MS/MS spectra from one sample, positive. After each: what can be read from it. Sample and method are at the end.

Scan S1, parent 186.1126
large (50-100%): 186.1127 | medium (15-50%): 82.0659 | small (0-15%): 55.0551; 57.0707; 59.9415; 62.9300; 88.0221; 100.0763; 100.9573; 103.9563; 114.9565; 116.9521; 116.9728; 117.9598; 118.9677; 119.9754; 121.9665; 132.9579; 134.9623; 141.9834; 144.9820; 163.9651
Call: Reads as inorganic or metal-containing ion. A better scan would help confirm this. It comes off at 14.4 min.

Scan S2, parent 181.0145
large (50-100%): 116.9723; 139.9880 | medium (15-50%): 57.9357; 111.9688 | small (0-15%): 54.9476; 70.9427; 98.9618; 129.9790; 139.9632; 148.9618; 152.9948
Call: Reads as inorganic or metal-containing ion. It comes off at 14.5 min.

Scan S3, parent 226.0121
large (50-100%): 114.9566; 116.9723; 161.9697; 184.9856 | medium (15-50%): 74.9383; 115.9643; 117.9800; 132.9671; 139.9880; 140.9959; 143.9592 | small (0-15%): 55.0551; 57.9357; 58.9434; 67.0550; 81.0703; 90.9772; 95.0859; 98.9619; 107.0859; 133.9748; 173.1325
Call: Reads as inorganic or metal-containing ion. It comes off at 14.5 min.

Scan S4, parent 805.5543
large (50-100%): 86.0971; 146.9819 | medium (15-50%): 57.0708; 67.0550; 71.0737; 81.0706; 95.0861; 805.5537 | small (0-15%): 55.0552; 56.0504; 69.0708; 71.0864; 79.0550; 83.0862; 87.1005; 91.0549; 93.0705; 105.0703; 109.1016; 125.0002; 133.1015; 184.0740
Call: Probably PC 36:4, C44H80NO8P, as [M+Na]+. What was isolated is the M+1 isotope of that ion. It comes off at 14.5 min.

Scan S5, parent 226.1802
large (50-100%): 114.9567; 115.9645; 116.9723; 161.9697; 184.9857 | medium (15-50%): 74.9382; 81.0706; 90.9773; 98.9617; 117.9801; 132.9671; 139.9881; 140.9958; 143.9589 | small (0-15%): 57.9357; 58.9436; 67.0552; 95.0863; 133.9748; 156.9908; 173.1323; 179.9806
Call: Tentative composition C13H24NO2+. This spectrum alone may not be enough to confirm it. Much of the strong signal is not assigned to this ion. It comes off at 14.5 min.

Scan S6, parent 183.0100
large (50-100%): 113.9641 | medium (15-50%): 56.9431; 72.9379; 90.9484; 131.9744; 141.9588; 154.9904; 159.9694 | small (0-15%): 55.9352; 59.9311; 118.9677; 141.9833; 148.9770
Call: Reads as inorganic or metal-containing ion. It comes off at 14.5 min.

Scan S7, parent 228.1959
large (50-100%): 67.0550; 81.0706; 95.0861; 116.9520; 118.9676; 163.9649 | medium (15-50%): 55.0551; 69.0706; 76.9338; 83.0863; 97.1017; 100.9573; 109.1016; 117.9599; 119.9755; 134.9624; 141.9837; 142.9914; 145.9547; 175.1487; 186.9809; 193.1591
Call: Ion formula C13H26NO2+; adduct and structure open. A better scan would help confirm this. Much of the strong signal is not assigned to this ion. It comes off at 14.6 min.

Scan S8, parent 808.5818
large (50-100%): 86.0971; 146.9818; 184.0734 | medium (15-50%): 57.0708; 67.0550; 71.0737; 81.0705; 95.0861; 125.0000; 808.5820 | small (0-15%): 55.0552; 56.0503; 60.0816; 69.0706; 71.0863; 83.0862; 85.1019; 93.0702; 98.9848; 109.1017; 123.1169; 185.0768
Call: Tentative composition C44H84NNaO8P+. Likely class: Glycerophospholipids. It comes off at 14.6 min.
Peak assignments: 55.0552 C4H7+ | 56.0503 C3H6N+ | 57.0708 C4H9+ | 60.0816 C3H10N+ | 67.0550 C5H7+ | 69.0706 C5H9+ | 71.0863 C5H11+ | 81.0705 C6H9+ | 83.0862 C6H11+ | 85.1019 C6H13+ | 86.0971 C5H12N+ | 93.0702 C7H9+ | 95.0861 C7H11+ | 109.1017 C8H13+ | 146.9818 C2H5NaO4P+ | 808.5820 C44H84NNaO8P+ (precursor)

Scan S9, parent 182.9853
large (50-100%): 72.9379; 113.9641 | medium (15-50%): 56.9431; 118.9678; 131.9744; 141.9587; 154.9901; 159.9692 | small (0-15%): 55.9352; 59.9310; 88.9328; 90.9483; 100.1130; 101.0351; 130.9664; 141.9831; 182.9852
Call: Reads as inorganic or metal-containing ion. It comes off at 14.6 min.

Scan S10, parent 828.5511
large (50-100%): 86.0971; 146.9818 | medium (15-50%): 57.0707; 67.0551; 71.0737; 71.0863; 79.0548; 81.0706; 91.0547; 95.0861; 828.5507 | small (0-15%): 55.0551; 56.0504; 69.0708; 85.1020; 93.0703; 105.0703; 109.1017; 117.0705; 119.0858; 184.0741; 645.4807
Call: Probably PC 38:6, C46H80NO8P, as [M+Na]+. It comes off at 14.6 min.
Peak assignments: 55.0551 C4H7+ | 56.0504 C3H6N+ | 57.0707 C4H9+ | 67.0551 C5H7+ | 69.0708 C5H9+ | 71.0863 C5H11+ | 79.0548 C6H7+ | 81.0706 C6H9+ | 85.1020 C6H13+ | 86.0971 C5H12N+ | 91.0547 C7H7+ | 93.0703 C7H9+ | 95.0861 C7H11+ | 105.0703 C8H9+ | 109.1017 C8H13+ | 117.0705 C9H9+ | 119.0858 C9H11+ | 146.9818 C2H5NaO4P+ | 828.5507 C46H80NNaO8P+ (precursor)

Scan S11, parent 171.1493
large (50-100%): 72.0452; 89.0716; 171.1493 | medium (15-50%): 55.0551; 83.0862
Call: Likely formula C9H18N2O ([M+H]+, ion C9H19N2O+). It comes off at 14.6 min.
Peak assignments: 55.0551 C4H7+ (C5H12N2O lost) | 72.0452 C3H6NO+ (C6H13N lost) | 83.0862 C6H11+ (C3H8N2O lost) | 89.0716 C3H9N2O+ (C6H10 lost) | 171.1493 C9H19N2O+ (precursor)
Chance of each structure for C9H18N2O [M+H]+: 3-Cyclohexyl-1,1-dimethylurea, CN(C)C(=O)NC1CCCCC1: 0.28 | none of these: 0.72

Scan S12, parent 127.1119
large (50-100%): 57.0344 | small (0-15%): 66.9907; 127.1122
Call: Tentative composition C8H15O+. A better scan would help confirm this. It comes off at 14.7 min.
Peak assignments: 57.0344 C3H5O+ (C5H10 lost) | 127.1122 C8H15O+ (precursor)

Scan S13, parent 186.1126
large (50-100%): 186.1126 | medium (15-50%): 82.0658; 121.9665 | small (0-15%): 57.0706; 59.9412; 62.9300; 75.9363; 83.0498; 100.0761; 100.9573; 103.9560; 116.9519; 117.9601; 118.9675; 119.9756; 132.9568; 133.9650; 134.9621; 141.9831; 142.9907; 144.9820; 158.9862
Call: Reads as inorganic or metal-containing ion. A better scan would help confirm this. It comes off at 14.8 min.

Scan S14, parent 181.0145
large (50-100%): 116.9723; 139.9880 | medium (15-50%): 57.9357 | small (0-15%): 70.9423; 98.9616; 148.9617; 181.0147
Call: Reads as inorganic or metal-containing ion. It comes off at 14.9 min.

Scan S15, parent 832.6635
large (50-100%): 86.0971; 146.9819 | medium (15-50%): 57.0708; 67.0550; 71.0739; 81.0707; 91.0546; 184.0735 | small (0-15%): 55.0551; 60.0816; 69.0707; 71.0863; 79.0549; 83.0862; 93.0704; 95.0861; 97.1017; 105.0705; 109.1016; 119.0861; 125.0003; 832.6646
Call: Fragments with one fitting formula: 119.0861 C9H11+, 109.1016 C8H13+, 105.0705 C8H9+, 97.1017 C7H13+, 95.0861 C7H11+, 93.0704 C7H9+, 91.0546 C7H7+, 86.0971 C5H12N+, 83.0862 C6H11+, 81.0707 C6H9+, 79.0549 C6H7+, 71.0863 C5H11+, 69.0707 C5H9+, 67.0550 C5H7+, 60.0816 C3H10N+, 57.0708 C4H9+. Often a marker: 91.0546 (benzyl or tropylium); isomers are possible. No confident formula. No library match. It comes off at 14.9 min.

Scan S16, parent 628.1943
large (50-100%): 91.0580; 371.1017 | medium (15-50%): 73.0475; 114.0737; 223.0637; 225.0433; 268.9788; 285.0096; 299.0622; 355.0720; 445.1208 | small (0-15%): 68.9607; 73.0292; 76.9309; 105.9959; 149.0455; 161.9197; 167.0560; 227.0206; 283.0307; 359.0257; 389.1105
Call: Reads as siloxane background ion. It comes off at 14.9 min.

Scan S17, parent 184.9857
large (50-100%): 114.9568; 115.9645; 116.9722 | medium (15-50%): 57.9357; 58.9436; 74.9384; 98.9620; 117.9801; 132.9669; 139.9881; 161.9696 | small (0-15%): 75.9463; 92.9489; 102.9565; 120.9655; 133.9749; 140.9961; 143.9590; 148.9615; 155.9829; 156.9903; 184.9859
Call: Reads as inorganic or metal-containing ion. It comes off at 15.0 min.

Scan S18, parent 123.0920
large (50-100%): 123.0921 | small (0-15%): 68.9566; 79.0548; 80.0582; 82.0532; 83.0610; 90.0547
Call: Fragments with one fitting formula: 83.0610 C4H7N2+, 79.0548 C6H7+. Tentative formulas, best first: C7H11N2+ 0.43. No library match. It comes off at 15.1 min.

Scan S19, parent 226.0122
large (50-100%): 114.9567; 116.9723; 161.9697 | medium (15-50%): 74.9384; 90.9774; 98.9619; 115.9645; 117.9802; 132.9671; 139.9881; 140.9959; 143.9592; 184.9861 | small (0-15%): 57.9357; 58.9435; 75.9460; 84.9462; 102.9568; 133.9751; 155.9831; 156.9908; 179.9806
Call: Reads as inorganic or metal-containing ion. It comes off at 15.2 min.

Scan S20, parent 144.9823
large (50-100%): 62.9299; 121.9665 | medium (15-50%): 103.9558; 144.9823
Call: Reads as inorganic or metal-containing ion. A better scan would help confirm this. It comes off at 15.2 min.

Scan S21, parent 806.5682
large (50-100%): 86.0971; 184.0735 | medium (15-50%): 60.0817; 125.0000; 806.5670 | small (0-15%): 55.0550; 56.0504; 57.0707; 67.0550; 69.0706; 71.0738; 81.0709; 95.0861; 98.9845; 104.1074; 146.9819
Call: Probably PC 38:6, C46H80NO8P, as [M+H]+. It comes off at 15.3 min.
Peak assignments: 57.0707 C4H9+ | 60.0817 C3H10N+ | 67.0550 C5H7+ | 81.0709 C6H9+ | 86.0971 C5H12N+ | 98.9845 H4O4P+ | 104.1074 C5H14NO+ | 125.0000 C2H6O4P+ | 184.0735 C5H15NO4P+ | 806.5670 C46H81NO8P+ (precursor)

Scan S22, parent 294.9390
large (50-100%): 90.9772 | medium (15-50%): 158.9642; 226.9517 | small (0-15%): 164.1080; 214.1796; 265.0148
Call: Reads as inorganic or metal-containing ion. It comes off at 15.3 min.

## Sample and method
Sample origin: Mus musculus domesticus
Instrument: Q Exactive
Study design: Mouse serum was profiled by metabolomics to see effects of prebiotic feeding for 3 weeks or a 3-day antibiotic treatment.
Material: serum
Title: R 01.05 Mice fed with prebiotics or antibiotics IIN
Tags: Mice serum, antibiotics, prebiotics
